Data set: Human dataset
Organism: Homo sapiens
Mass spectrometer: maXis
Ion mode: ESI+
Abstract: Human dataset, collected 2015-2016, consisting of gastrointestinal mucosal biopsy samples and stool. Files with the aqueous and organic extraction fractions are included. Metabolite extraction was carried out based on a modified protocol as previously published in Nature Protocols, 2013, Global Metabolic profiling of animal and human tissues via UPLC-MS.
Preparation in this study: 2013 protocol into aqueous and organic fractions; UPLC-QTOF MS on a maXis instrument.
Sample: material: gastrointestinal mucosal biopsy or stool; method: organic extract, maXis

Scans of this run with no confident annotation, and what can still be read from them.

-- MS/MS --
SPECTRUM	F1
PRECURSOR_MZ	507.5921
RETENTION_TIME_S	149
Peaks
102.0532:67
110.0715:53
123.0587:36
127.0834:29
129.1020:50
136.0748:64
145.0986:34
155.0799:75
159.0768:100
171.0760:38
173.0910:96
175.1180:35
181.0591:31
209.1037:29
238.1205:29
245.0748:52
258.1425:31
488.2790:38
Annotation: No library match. No formula scored well. Low-mass fragments fit 102.0532 C4H8NO2+.

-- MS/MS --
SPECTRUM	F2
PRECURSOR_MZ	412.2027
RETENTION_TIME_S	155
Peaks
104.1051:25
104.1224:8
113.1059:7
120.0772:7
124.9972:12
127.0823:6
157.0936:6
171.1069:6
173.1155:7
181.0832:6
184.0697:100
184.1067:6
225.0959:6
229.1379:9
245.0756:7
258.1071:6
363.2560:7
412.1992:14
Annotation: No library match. No formula scored well. Low-mass fragments fit 113.1059 C6H13N2+, 104.1051 C5H14NO+. Possible markers: 104.1051 (choline).

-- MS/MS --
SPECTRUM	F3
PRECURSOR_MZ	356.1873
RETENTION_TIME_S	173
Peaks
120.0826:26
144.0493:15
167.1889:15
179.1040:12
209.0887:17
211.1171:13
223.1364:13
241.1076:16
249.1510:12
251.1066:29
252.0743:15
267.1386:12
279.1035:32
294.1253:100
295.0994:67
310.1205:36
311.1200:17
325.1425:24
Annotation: The ion is C21H26NO4+. Some main peaks are unassigned, so the spectrum may be mixed.

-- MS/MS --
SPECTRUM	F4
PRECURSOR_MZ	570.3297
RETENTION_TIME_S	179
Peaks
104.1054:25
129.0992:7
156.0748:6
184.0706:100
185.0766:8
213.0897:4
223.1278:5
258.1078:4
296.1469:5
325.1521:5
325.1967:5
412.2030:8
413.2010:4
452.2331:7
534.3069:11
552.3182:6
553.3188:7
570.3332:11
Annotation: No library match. No formula scored well. Mass differences fit 2 H2O to 534.3069. Low-mass fragments fit 104.1054 C5H14NO+. Possible markers: 104.1054 (choline).

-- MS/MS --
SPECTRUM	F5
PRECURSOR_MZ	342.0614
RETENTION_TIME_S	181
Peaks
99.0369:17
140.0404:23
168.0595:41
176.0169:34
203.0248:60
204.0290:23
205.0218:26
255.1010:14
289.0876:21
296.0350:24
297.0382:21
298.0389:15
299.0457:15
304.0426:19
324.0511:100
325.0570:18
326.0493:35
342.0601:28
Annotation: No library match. No formula scored well. Mass differences fit H2O to 324.0511, CH3NO to 297.0382.

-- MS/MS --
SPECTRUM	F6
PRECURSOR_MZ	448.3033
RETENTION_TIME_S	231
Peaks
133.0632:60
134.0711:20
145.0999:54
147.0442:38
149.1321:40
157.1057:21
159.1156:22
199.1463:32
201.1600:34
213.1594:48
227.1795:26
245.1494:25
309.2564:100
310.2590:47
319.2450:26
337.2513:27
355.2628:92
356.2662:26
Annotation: Assigned ions: 355.2628 C24H35O2+, 309.2564 C23H33+. Ion C26H42NO5+, likely [M+H]+ of C26H41NO5; structure open. Likely class: Steroids and steroid derivatives. Confidence 0.88.
Possible structures for C26H41NO5 [M+H]+ (probability): 0.12 CC(CCC(=O)NCC(=O)O)C1CCC2C3CCC4CC(O)CCC4(C)C3CC(=O)C12C (in silico); 0.88 something else

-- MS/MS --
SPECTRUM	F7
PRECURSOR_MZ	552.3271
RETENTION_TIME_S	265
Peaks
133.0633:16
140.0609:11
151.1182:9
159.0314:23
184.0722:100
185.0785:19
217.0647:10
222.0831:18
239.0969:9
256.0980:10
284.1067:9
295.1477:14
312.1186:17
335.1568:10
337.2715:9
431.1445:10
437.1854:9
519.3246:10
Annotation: Tentative composition C26H51NO9P+. Another ion of the same compound would help confirm this. Confidence 0.58.

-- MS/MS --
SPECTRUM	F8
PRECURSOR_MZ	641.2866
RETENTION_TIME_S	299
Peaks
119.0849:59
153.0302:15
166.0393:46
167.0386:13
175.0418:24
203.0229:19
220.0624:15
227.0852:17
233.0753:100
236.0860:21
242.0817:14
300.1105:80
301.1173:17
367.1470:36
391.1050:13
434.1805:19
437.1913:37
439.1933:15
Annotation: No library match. Ranked ion formulas (unconfirmed): C37H41N2O8+, score 0.09. Low-mass fragments fit 119.0849 C9H11+.

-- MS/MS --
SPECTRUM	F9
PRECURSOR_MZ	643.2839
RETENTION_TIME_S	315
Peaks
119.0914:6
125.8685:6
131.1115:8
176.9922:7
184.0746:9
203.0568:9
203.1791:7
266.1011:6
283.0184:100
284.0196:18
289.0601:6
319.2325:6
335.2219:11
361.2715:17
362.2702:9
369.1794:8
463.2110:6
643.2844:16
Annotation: Probably LPI 20:4, C29H49O12P, as [M+Na]+. Confidence 0.76.

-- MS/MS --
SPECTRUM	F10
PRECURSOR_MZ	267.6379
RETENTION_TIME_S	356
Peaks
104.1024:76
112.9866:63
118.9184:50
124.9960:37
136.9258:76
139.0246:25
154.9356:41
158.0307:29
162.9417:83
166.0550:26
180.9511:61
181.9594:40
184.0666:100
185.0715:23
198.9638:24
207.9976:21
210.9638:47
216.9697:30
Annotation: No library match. No formula scored well.

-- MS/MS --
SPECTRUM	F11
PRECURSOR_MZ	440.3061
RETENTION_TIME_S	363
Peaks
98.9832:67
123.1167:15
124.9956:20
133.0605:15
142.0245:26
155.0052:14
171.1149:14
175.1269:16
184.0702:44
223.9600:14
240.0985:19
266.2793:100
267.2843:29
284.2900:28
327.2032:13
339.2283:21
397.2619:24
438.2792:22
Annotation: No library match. No formula scored well. Low-mass fragments fit 123.1167 C9H15+.

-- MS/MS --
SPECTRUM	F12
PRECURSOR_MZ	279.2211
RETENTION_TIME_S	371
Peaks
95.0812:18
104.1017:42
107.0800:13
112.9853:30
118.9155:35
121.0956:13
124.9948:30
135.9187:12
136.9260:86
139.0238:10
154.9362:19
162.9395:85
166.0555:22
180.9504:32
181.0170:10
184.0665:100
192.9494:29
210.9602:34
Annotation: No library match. No formula scored well.

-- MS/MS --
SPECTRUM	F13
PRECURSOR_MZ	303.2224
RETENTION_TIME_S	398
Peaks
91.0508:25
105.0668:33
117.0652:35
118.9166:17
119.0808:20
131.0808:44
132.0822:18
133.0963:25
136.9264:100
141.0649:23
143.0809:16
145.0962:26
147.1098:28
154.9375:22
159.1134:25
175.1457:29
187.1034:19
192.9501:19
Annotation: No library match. No formula scored well.

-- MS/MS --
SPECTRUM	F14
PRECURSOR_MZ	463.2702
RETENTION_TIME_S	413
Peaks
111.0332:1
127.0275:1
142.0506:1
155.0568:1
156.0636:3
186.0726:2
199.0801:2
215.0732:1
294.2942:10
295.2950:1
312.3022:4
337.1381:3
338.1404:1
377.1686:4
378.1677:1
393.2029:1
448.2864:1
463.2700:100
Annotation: Tentative composition C27H35N4O3+. Another ion of the same compound would help confirm this. Confidence 0.53.

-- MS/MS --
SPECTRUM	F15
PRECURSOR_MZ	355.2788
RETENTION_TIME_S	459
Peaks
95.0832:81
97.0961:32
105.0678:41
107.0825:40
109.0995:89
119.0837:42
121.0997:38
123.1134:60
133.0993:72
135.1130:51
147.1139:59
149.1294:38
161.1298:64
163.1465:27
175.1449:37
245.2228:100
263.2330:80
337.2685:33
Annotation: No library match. No formula scored well. Mass differences fit H2O to 337.2685.
